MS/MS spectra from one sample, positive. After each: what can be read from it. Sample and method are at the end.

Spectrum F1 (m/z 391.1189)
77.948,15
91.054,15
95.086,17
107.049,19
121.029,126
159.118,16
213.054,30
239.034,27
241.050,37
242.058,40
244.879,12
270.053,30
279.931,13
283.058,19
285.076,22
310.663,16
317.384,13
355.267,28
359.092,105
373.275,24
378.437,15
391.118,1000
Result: Best ion formula, uncertain: C23H19O6+. Retention time: 6.4 min.
Assigned peaks: 391.118 = C23H19O6+ precursor; 359.092 = C22H15O5+; 285.076 = C16H13O5+; 283.058 = C16H11O5+; 241.050 = C14H9O4+; 213.054 = C13H9O3+; 121.029 = C7H5O2+; 107.049 = C7H7O+; 95.086 = C7H11+; 91.054 = C7H7+

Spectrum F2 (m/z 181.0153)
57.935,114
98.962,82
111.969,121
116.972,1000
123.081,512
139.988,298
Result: Likely inorganic or metal-containing ion. Retention time: 6.4 min.

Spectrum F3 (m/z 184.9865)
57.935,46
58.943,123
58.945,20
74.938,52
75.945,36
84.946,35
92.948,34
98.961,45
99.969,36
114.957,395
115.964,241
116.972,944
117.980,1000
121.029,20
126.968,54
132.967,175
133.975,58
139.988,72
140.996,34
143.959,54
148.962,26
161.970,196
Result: Likely inorganic or metal-containing ion. Retention time: 6.4 min.

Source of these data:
Source: Mus musculus
Acquired on: Q Exactive
Study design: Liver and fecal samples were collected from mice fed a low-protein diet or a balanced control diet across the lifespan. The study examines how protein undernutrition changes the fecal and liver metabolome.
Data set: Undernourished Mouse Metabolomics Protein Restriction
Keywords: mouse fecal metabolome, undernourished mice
